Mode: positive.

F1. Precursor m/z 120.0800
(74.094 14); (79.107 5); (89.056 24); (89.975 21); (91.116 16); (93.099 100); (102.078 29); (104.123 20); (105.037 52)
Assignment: Ion formula probably C8H10N+. A better scan would help confirm this. Much of the strong signal is not assigned to this ion. It comes off at 482 s.

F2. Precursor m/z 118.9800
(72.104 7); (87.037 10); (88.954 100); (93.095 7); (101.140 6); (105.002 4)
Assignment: Reads as inorganic or metal-containing ion. A better scan would help confirm this. It comes off at 502 s.

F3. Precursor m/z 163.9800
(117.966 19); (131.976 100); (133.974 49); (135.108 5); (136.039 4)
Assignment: Reads as inorganic or metal-containing ion. A better scan would help confirm this. It comes off at 506 s.

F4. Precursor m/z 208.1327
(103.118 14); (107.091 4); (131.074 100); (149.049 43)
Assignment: Ion formula probably C12H18NO2+. A better scan would help confirm this. It comes off at 509 s.

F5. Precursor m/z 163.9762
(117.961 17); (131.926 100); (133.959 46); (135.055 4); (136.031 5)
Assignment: Reads as inorganic or metal-containing ion. A better scan would help confirm this. It comes off at 509 s.

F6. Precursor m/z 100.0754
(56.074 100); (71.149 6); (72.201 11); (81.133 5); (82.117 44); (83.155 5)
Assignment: Ion formula probably C5H10NO+. A better scan would help confirm this. Much of the strong signal is not assigned to this ion. It comes off at 513 s.

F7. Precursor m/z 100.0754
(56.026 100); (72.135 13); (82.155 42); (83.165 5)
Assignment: Ion formula probably C5H10NO+. It comes off at 516 s.

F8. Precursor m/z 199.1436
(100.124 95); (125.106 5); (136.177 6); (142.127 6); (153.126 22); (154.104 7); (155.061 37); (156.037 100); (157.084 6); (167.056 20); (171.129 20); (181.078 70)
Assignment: Ion formula probably C10H19N2O2+. This ion alone may not settle the call. Much of the strong signal is not assigned to this ion. It comes off at 517 s.

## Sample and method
Organism or sample type: Homo sapiens
Acquired on: LTQ Orbitrap Velos (Thermo Scientific)
Study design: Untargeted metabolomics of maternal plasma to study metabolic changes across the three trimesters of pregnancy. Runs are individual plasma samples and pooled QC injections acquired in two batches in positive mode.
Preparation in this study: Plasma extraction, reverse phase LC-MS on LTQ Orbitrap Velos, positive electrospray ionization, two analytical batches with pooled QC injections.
Material: maternal plasma
Data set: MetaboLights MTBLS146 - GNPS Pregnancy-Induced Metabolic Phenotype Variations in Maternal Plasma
